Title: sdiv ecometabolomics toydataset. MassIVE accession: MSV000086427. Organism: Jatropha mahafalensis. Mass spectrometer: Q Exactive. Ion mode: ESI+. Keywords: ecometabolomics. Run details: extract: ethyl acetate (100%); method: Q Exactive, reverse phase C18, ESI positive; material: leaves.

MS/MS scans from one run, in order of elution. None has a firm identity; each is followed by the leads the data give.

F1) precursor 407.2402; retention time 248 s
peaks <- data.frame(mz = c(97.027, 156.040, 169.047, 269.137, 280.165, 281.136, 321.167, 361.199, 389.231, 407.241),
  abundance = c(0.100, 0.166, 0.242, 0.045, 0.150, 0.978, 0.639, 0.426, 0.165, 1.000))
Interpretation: Tentative composition C21H36NaO6+.
Annotated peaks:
  m/z 97.027 C3H6NaO2+
  m/z 169.047 C6H10NaO4+
  m/z 269.137 C12H22NaO5+
  m/z 281.136 C13H22NaO5+
  m/z 321.167 C16H26NaO5+ loss of C5H10O
  m/z 361.199 C19H30NaO5+ loss of C2H6O
  m/z 389.231 C21H34NaO5+ loss of H2O
  m/z 407.241 precursor

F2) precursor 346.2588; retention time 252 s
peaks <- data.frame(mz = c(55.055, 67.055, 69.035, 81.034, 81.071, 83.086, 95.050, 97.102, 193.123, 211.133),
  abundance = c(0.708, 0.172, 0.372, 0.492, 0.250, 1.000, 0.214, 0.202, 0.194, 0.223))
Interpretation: Ion C18H36NO5+, likely [M+NH4]+ of C18H32O5; structure open.
Annotated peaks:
  m/z 55.055 C4H7+
  m/z 67.055 C5H7+
  m/z 69.035 C4H5O+
  m/z 81.034 C5H5O+
  m/z 81.071 C6H9+
  m/z 83.086 C6H11+
  m/z 95.050 C6H7O+
  m/z 97.102 C7H13+

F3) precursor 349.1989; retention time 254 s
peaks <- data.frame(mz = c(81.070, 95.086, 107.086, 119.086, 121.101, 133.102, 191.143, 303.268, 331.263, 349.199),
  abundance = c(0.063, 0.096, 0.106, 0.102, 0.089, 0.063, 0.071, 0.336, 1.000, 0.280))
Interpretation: Fragments with one fitting formula: 119.086 C9H11+, 107.086 C8H11+, 95.086 C7H11+, 81.070 C6H9+.

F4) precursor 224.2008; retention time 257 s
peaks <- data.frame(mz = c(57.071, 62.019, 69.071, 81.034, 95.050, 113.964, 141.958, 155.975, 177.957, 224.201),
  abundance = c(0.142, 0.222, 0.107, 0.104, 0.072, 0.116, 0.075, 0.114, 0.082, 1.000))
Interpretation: Ion C14H26NO+, likely [M+H]+ of C14H25NO; structure open.

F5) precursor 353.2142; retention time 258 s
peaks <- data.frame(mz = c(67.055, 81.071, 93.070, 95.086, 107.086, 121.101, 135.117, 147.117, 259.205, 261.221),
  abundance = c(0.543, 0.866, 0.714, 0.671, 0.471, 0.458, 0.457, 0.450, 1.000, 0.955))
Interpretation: Formula candidates: C20H33O3S+ (score 0.73, explains 100%). Under C20H33O3S+: fragment formulas: 261.221 C18H29O+, 259.205 C18H27O+, 147.117 C11H15+, 135.117 C10H15+, 107.086 C8H11+, 95.086 C7H11+, 93.070 C7H9+, 81.071 C6H9+, 67.055 C5H7+.

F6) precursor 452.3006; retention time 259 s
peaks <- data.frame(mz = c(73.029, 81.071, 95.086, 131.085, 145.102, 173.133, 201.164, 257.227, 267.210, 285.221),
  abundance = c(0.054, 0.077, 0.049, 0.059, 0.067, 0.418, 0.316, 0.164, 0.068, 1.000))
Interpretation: Tentative composition C25H42NO6+. Likely class: Prenol lipids.
Annotated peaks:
  m/z 73.029 C3H5O2+
  m/z 81.071 C6H9+
  m/z 95.086 C7H11+
  m/z 131.085 C10H11+
  m/z 145.102 C11H13+
  m/z 173.133 C13H17+
  m/z 201.164 C15H21+
  m/z 257.227 C19H29+
  m/z 285.221 C20H29O+

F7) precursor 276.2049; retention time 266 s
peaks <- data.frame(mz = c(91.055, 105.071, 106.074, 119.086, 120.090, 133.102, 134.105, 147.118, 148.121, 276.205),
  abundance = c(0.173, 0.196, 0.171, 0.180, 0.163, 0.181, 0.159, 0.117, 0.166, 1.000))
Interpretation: Tentative composition C18H27O2+. What was isolated is the M+1 isotope of that ion.

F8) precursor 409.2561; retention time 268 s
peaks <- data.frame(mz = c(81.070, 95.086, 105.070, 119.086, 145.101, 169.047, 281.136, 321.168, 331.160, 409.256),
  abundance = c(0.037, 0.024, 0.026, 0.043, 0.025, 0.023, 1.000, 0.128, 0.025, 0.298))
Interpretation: Tentative composition C21H38NaO6+.
Annotated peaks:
  m/z 119.086 C9H11+
  m/z 281.136 C13H22NaO5+
  m/z 321.168 C16H26NaO5+ loss of C5H12O
  m/z 409.256 precursor
